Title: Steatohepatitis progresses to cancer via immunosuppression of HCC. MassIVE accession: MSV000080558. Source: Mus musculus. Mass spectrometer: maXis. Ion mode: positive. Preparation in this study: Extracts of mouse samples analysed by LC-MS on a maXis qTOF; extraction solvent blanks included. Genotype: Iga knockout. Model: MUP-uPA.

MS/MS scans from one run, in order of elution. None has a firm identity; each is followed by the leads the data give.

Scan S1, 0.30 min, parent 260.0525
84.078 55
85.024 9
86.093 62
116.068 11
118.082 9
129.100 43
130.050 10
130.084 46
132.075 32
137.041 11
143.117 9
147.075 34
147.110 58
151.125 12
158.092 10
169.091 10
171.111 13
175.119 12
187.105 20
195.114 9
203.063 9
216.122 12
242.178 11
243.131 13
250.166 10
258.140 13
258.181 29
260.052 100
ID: Small ions: 130.050 C5H8NO3+. No confident formula. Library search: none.

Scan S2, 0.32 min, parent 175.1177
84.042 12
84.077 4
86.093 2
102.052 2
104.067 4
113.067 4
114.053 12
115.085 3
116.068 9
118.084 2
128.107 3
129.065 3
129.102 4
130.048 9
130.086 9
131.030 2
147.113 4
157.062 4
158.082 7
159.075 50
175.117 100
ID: Ion formula C6H15N4O2+; adduct and structure open. A better scan would help confirm this.

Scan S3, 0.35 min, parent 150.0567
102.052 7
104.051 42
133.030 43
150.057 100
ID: Precursor loses NH3 to 133.030, CH2O2 to 104.051. No confident formula. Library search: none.

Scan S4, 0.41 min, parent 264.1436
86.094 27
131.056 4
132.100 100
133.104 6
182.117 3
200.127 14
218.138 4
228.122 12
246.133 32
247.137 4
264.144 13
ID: Ion formula C11H22NO6+; adduct and structure open. A better scan would help confirm this.

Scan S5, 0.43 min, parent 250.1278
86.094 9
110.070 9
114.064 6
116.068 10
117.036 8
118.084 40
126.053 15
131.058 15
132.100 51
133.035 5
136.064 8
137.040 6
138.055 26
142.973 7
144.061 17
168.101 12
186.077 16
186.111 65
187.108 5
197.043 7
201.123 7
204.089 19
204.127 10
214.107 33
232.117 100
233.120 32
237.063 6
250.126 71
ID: Precursor loses H2O to 232.117, 2 H2O to 214.107, CH2O2 + H2O to 186.111, C5H8O4 to 118.084. No confident formula. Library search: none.

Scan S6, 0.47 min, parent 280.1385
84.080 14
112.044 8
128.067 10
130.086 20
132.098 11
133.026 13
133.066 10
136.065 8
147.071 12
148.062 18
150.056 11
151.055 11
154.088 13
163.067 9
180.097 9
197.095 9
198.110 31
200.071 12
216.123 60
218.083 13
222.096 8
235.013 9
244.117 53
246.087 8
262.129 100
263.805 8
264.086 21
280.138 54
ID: Best ion formula, uncertain: C11H22NO7+. A better scan would help confirm this.

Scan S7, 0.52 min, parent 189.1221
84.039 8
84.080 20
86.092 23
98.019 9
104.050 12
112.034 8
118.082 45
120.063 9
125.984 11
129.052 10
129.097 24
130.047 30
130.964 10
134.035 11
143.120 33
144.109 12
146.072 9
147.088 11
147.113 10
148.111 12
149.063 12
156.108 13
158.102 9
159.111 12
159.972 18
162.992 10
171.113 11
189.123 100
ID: Ion formula C8H17N2O3+; adduct and structure open. A better scan would help confirm this. Some main peaks are unassigned, so the spectrum may be mixed.

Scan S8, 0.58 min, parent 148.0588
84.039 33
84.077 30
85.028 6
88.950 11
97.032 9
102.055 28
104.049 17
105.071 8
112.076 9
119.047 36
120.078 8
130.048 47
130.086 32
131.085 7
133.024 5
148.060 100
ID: Ion C5H10NO4+, likely [M+H]+ of C5H9NO4; structure open.

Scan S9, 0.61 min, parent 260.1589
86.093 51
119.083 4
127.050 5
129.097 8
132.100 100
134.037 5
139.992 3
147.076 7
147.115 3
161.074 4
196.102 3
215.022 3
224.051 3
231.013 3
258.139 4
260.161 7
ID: Ion formula C11H22N3O4+; adduct and structure open. A better scan would help confirm this. Some main peaks are unassigned, so the spectrum may be mixed.

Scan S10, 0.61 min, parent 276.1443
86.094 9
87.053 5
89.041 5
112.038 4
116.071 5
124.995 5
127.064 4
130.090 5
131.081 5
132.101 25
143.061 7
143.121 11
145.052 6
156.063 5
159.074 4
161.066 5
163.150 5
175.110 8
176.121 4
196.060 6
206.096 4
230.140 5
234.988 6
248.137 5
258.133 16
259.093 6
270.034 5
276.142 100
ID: Best ion formula, uncertain: C12H22NO6+. A better scan would help confirm this.

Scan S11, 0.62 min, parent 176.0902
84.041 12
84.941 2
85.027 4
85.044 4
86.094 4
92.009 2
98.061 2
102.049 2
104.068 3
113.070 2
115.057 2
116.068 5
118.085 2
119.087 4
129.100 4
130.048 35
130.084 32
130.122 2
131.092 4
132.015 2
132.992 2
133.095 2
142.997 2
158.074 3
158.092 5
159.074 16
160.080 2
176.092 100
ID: Ion formula C7H14NO4+; adduct and structure open. A better scan would help confirm this.

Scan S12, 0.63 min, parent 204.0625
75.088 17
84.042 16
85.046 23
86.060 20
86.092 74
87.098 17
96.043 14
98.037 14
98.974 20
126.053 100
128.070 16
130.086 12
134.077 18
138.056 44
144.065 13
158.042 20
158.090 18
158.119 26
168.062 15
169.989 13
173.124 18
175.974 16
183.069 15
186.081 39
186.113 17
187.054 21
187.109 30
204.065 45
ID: Ion formula C9H11NNaO3+; adduct and structure open. Another ion of the same compound would help confirm this.

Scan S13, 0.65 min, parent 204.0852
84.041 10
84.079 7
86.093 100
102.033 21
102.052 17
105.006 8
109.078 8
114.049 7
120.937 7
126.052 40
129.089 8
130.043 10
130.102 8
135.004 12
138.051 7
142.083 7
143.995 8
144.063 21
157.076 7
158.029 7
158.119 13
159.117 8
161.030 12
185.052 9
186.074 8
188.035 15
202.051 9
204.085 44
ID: Ion formula C8H14NO5+; adduct and structure open. A better scan would help confirm this.

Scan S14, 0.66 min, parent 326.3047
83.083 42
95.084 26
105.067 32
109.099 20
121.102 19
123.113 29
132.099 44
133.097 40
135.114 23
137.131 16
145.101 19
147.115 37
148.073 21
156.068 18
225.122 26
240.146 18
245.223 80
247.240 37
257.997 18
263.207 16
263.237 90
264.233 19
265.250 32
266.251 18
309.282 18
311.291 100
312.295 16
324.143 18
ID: Ion formula C20H40NO2+; adduct and structure open. Some main peaks are unassigned, so the spectrum may be mixed.

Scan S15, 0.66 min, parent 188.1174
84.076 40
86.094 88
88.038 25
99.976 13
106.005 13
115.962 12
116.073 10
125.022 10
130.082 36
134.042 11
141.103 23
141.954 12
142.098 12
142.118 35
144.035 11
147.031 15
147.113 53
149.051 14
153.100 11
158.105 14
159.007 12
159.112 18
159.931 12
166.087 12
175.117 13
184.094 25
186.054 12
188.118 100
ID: Best ion formula, uncertain: C11H14N3+. May be an in-source fragment. Some main peaks are unassigned, so the spectrum may be mixed.

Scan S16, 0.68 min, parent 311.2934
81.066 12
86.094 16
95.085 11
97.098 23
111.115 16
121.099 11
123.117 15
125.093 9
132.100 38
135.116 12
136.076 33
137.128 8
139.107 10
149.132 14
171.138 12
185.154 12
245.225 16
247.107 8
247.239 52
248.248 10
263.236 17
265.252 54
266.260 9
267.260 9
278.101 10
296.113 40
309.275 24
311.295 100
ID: Ion C20H39O2+, likely [M+H]+ of C20H38O2; structure open.

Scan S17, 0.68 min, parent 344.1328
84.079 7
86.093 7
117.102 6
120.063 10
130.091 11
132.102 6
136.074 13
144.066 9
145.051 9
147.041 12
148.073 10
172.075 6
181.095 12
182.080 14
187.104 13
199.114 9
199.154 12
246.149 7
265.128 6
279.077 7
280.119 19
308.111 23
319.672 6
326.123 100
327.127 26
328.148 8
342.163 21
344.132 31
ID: Ion formula C15H22NO8+; adduct and structure open. A better scan would help confirm this.
Peaks:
- m/z 344.132 C15H22NO8+ precursor
- m/z 326.123 C15H20NO7+ (loss of H2O)
- m/z 308.111 C15H18NO6+ (loss of 2 H2O)
- m/z 182.080 C9H12NO3+ (loss of C6H10O5)
- m/z 172.075 C11H10NO+ (loss of C4H12O7)
- m/z 144.066 C6H10NO3+
- m/z 132.102 C6H14NO2+

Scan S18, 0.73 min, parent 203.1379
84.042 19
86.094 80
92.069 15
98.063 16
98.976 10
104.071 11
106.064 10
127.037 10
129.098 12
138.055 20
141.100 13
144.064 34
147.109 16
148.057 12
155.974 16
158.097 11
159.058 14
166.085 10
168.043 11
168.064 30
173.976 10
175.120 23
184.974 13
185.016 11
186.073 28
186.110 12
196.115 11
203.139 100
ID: Ion formula C9H19N2O3+; adduct and structure open. A better scan would help confirm this. Some main peaks are unassigned, so the spectrum may be mixed.

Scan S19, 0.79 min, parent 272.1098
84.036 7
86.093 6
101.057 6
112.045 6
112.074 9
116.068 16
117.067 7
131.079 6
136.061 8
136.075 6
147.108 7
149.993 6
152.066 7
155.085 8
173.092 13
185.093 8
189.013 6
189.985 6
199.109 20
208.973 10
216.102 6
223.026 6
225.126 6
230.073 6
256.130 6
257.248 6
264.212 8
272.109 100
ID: Best ion formula, uncertain: C10H19NNaO6+. Another ion of the same compound would help confirm this.
